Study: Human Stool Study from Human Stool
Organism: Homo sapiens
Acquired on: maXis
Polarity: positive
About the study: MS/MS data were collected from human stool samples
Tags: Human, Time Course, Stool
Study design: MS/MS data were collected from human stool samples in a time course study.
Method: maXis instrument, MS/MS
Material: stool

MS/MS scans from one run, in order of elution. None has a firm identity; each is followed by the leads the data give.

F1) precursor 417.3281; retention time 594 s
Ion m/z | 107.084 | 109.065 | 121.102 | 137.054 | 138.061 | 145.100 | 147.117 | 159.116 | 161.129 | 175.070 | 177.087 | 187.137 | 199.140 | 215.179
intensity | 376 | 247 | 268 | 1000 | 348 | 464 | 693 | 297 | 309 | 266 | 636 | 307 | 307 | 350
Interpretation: Small ions: 121.102 C9H13+.

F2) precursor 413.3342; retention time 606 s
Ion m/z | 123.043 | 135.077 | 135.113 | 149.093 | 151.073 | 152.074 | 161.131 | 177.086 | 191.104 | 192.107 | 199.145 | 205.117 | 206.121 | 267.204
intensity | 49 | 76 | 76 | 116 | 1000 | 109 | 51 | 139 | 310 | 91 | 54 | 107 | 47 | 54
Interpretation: Tentative formulas, best first: C23H45N2O4+ (score 0.16, explains 72%).

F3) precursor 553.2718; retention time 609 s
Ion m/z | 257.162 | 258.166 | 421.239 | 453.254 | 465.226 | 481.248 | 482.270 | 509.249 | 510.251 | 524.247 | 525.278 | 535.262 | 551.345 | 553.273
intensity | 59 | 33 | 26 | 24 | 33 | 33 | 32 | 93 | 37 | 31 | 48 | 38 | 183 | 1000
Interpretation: Mass differences fit H2O to 535.262, CO to 525.278.

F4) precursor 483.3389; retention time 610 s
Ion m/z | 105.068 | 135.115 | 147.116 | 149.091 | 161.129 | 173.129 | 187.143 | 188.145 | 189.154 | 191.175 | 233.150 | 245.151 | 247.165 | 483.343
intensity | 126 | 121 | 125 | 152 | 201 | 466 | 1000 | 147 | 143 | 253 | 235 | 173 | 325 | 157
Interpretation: Small ions: 149.091 C5H13N2O3+. Tentative formulas, best first: C26H47N2O6+ (score 0.08, explains 88%).

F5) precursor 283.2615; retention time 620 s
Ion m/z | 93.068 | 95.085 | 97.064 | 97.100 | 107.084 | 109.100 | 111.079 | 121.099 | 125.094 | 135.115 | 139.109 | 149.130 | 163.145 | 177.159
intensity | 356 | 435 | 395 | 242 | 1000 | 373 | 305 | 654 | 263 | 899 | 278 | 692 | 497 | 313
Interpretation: Ion C18H35O2+, likely [M+H]+ of C18H34O2; structure open.
Peak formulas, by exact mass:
m/z 93.068 C7H9+
m/z 95.085 C7H11+
m/z 97.064 C6H9O+
m/z 97.100 C7H13+
m/z 107.084 C8H11+
m/z 109.100 C8H13+
m/z 111.079 C7H11O+
m/z 121.099 C9H13+
m/z 125.094 C8H13O+

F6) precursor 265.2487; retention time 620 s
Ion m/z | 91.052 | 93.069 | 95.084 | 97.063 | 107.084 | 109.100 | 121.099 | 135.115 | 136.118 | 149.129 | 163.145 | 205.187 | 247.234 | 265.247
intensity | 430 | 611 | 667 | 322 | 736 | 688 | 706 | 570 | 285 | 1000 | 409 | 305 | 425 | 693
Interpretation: Ion formula probably C16H34NaO+. Another ion of the same compound would help confirm this.
Peak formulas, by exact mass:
m/z 97.063 C4H10NaO+
m/z 265.247 C16H34NaO+ (precursor)

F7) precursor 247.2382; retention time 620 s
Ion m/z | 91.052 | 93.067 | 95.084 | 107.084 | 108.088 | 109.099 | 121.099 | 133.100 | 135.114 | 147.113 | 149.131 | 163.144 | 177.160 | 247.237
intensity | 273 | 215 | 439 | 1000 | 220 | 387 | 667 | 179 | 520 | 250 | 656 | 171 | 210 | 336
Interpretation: Ion formula probably C16H32Na+.

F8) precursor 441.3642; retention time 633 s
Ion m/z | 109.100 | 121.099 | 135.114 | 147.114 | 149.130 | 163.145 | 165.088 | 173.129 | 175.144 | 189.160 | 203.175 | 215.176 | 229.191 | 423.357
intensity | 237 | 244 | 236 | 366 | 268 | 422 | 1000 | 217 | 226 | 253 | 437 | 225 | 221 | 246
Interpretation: Mass differences fit H2O to 423.357. Tentative formulas, best first: C25H49N2O4+ (score 0.50, explains 86%). Top candidate: [M+H]+ of C25H48N2O4. Under C25H49N2O4+: main product ions: 423.357 C25H47N2O3+, 229.191 C12H25N2O2+, 215.176 C11H23N2O2+, 203.175 C10H23N2O2+, 189.160 C9H21N2O2+, 175.144 C8H19N2O2+, 173.129 C8H17N2O2+, 165.088 C5H13N2O4+, 163.145 C7H19N2O2+, 147.114 C6H15N2O2+, 135.114 C5H15N2O2+, 109.100 C8H13+.
